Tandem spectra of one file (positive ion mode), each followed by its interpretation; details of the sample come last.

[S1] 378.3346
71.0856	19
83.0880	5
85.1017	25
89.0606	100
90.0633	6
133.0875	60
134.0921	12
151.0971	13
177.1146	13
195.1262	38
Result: By mass alone: 89.0606 C4H9O2+, 85.1017 C6H13+, 71.0856 C5H11+. RT 453 s.

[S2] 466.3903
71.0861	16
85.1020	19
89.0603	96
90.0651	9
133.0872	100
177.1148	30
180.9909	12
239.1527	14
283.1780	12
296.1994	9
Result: By mass alone: 89.0603 C4H9O2+, 85.1020 C6H13+, 71.0861 C5H11+. RT 454 s.

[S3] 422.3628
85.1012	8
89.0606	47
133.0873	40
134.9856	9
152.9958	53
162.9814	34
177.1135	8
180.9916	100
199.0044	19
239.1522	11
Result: By mass alone: 89.0606 C4H9O2+, 85.1012 C6H13+. RT 460 s.

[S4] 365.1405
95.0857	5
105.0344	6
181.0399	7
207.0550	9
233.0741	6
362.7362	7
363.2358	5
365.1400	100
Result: Ion formula probably C20H22NaO5+. A better scan would help confirm this. RT 461 s.

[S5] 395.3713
95.0861	28	C7H11+
105.0707	30	C8H9+
131.0870	30	C10H11+
133.1023	51	C10H13+
145.1026	100	C11H13+
147.1182	48	C11H15+
157.1028	24	C12H13+
159.1186	91	C12H15+
173.1337	28	C13H17+
395.3716	60	precursor
Result: C29H47+; most likely C29H50O2 as [M+H-2H2O]+. No structure assigned. Likely class: Steroids and steroid derivatives. Estimated probability 0.90. RT 467 s.

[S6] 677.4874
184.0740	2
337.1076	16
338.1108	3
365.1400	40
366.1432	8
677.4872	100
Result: Ion formula probably C34H70NaO11+. Another ion of the same compound would help confirm this. RT 468 s.

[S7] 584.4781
89.0596	46	C4H9O2+
133.0866	100	C6H13O3+
177.1148	66
197.2301	19
221.1401	11	C10H21O5+
270.3191	12	C18H40N+
371.2339	23
409.3519	13
567.4537	19	C30H63O9+
584.4799	20	precursor
Result: Ion formula probably C30H66NO9+. A better scan would help confirm this. Estimated probability 0.66. RT 471 s.

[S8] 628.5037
85.1027	14	C6H13+
89.0601	77	C4H9O2+
133.0869	100	C6H13O3+
177.1130	51	C8H17O4+
197.2281	16	C14H29+
285.2834	23
415.2560	16	C18H39O10+
611.4762	34	C32H67O10+
625.4333	15
628.4986	24	precursor
Result: C32H70NO10+; most likely C32H66O10 as [M+NH4]+. No structure assigned. A better scan would help confirm this. Estimated probability 0.73. RT 482 s.
Possible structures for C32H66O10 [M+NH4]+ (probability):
CCCCCCCCCCCCCCOCCOCCOCCOCCOCCOCCOCCOCCOCCO: 35%
CCCCCCCCOCCOCCOCCOCCOCCOCCOCCOCCOCCOCCCCCC: 4%
CCCCCCCOCCOCCOCCOCCOCCOCCOCCOCCOCCOCCCCCCC: 4%
something else: 57%

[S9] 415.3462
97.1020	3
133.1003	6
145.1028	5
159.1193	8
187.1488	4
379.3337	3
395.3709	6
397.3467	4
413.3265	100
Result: Candidate ion formulas, none certain: C24H47O5+ (score 0.14, explains 69%). RT 484 s.

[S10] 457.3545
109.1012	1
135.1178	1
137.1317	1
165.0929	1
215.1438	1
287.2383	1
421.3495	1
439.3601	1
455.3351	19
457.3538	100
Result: Ion formula probably C30H47O3+. What was isolated is the M+2 isotope of that ion. RT 489 s.

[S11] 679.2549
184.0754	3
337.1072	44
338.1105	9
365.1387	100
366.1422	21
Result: Candidate ion formulas, none certain: C40H39O10+ (score 0.14, explains 96%). RT 491 s.

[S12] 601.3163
179.0696	12
259.0363	13
315.0993	33
316.1030	4
471.1786	9	C20H33NaO9P+
499.2465	10
527.2413	15	C24H41NaO9P+
528.2440	4
545.2525	17	C24H43NaO10P+
601.3152	100	precursor
Result: C28H51NaO10P+; most likely C28H51O10P as [M+Na]+. No structure assigned. A better scan would help confirm this. Estimated probability 0.78. RT 493 s.

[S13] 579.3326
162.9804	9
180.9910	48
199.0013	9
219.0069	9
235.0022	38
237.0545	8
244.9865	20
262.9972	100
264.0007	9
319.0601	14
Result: Ion formula probably C28H52O10P+. A better scan would help confirm this. RT 495 s.

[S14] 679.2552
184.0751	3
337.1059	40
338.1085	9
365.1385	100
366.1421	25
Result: Candidate ion formulas, none certain: C40H39O10+ (score 0.20, explains 88%). RT 497 s.

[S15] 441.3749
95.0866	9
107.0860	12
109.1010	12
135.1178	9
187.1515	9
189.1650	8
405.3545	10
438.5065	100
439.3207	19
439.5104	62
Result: Composition C30H49O2+; not identified further. A better scan would help confirm this. Some main peaks are unassigned, so the spectrum may be mixed. RT 500 s.

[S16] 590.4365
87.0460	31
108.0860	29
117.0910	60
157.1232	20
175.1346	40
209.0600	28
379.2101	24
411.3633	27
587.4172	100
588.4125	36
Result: By mass alone: 87.0460 C4H7O2+. RT 502 s.

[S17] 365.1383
91.0538	6	C7H7+
105.0720	5	C8H9+
131.0873	6	C10H11+
133.1020	9	C10H13+
143.0869	5	C11H11+
145.1018	11	C11H13+
147.1172	5	C11H15+
159.1172	16	C12H15+
243.1025	8	C15H15O3+
365.1394	100	precursor
Result: Ion formula probably C22H21O5+. Estimated probability 0.68. RT 522 s.

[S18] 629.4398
115.0760	100	C6H11O2+
117.0911	11	C6H13O2+
311.1845	14
369.2276	10
387.2384	25
445.2786	15
561.3675	9
626.4189	18
626.9252	10
627.4391	17
Result: Ion formula probably C36H62NaO7+. A better scan would help confirm this. Estimated probability 0.73. RT 523 s.

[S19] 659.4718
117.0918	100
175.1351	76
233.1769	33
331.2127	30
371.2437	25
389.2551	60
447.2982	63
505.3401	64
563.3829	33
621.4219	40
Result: Candidate ion formulas, none certain: C36H67O10+ (score 0.39, explains 84%). RT 528 s.

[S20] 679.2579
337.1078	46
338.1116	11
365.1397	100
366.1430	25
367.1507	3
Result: Candidate ion formulas, none certain: C33H43O15+ (score 0.29, explains 92%); C31H44NaO15+ (score 0.12, explains 92%). RT 530 s.

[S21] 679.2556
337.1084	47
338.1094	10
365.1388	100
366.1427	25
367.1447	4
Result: Candidate ion formulas, none certain: C40H39O10+ (score 0.19, explains 92%). RT 531 s.

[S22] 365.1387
105.0340	5	C7H5O+
149.0206	3	C6H6NaO3+
243.0990	10	C13H16NaO3+
365.1393	100	precursor
Result: Ion formula probably C20H22NaO5+. Estimated probability 0.78. RT 532 s.

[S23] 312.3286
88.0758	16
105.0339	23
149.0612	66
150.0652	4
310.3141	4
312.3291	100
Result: Composition C20H42NO+; not identified further. A better scan would help confirm this. RT 532 s.

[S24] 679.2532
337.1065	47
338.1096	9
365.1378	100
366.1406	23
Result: Candidate ion formulas, none certain: C40H39O10+ (score 0.16, explains 88%). RT 536 s.

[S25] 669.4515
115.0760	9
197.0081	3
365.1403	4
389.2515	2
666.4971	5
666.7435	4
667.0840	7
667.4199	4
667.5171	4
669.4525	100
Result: Ion formula probably C35H67NaO8P+. Another ion of the same compound would help confirm this. RT 536 s.

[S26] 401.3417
145.1015	12	C11H13+
149.1337	14	C11H17+
157.1004	15	C12H13+
159.1159	14	C12H15+
175.1114	20	C12H15O+
365.3219	18	C27H41+
383.3336	19	C27H43O+
384.3329	17
399.3083	93
401.3427	100	precursor
Result: Composition C27H45O2+; not identified further. Likely class: Steroids and steroid derivatives. Estimated probability 0.99. RT 537 s.
Possible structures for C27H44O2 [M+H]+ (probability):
7-Oxocholesterol, CC(C)CCCC(C)C1CCC2C3C(=O)C=C4CC(O)CCC4(C)C3CCC12C: 26%
alfacalcidol, C=C1C(=CC=C2CCCC3(C)C2CCC3C(C)CCCC(C)C)CC(O)CC1O: 12%
cholesta-5,7-dien-3beta,24S-diol, CC(C)C(O)CCC(C)C1CCC2C3=CC=C4CC(O)CCC4(C)C3CCC21C: 5%
cholesta-5,7-dien-3beta,25-diol, CC(CCCC(C)(C)O)C1CCC2C3=CC=C4CC(O)CCC4(C)C3CCC21C: 4%
something else: 53%

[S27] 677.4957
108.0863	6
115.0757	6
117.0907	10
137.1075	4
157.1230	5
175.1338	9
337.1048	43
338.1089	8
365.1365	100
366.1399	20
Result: Candidate ion formulas, none certain: C38H70NaO8+ (score 0.08, explains 89%). RT 539 s.

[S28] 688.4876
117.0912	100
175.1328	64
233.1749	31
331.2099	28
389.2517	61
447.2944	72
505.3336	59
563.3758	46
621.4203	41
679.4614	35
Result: Candidate ion formulas, none certain: C37H71NO8P+ (score 0.13, explains 88%). RT 540 s.

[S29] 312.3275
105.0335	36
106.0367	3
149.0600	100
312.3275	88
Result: Composition C20H42NO+; not identified further. A better scan would help confirm this. RT 544 s.

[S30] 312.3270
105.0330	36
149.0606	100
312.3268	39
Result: Composition C20H42NO+; not identified further. A better scan would help confirm this. Some main peaks are unassigned, so the spectrum may be mixed. RT 545 s.

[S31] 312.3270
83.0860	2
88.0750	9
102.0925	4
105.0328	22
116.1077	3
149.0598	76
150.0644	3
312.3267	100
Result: C20H42NO+; most likely C20H41NO as [M+H]+. No structure assigned. RT 549 s.

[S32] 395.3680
81.0702	27	C6H9+
95.0852	31	C7H11+
105.0699	29	C8H9+
131.0854	30	C10H11+
133.1012	53	C10H13+
145.1012	93	C11H13+
147.1170	55	C11H15+
159.1173	100	C12H15+
173.1327	27	C13H17+
395.3683	74	precursor
Result: Ion formula probably C29H47+. Likely class: Steroids and steroid derivatives. Estimated probability 0.88. RT 555 s.
Possible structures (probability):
Ikshusterol, CCC(CCC(C)C1CCC2C3C(O)C=C4CC(O)CCC4(C)C3CCC12C)C(C)C as [M+H-2H2O]+: 19%
Stigmast-4-ene-3,6-diol, CCC(CCC(C)C1CCC2C3CC(O)C4=CC(O)CCC4(C)C3CCC12C)C(C)C as [M+H-2H2O]+: 4%
CCC(CCC(C)C1CCC2C3C=CC4=CC=CCC4(C)C3CCC12C)C(C)C as [M+H]+: 4%
something else: 73%

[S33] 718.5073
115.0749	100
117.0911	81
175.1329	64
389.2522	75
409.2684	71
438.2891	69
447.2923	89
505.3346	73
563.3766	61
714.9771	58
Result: Candidate ion formulas, none certain: C38H73NO9P+ (score 0.08, explains 91%). RT 560 s.

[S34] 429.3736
95.0854	6	C7H11+
109.1009	5	C8H13+
135.1169	6	C10H15+
147.1178	6	C11H15+
159.1168	9	C12H15+
175.1119	14	C12H15O+
393.3523	9	C29H45+
411.3626	26	C29H47O+
412.3650	7
429.3734	100	precursor
Result: [M+H]+ of C29H48O2; a weak lead is CCC(CCC(C)C1CCC2C3C(=O)C=C4CC(O)CCC4(C)C3CCC12C)C(C)C or something close to it. Likely class: Steroids and steroid derivatives. Estimated probability 0.51. RT 563 s.
Possible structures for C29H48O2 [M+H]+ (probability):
CCC(CCC(C)C1CCC2C3C(=O)C=C4CC(O)CCC4(C)C3CCC12C)C(C)C: 24%
6alpha-hydroxystigmast-4-en-3-one, CCC(CCC(C)C1CCC2C3CC(O)C4=CC(=O)CCC4(C)C3CCC12C)C(C)C: 10%
CCC(CCC(C)C1CCC2C3C(C=O)=C4CC(O)CCC4(C)C3CCC12C)C(C)C: 5%
something else: 61%

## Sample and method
Source: Homo sapiens
Mass spectrometer: maXis
Preparation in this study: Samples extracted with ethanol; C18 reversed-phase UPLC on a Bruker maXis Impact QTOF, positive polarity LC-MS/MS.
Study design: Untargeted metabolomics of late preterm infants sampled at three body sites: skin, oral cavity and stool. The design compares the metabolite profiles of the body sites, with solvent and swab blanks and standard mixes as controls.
Method: C18 RP-UPLC maXis Impact positive mode
Clinical group: healthy late preterm infant
Material: feces
MassIVE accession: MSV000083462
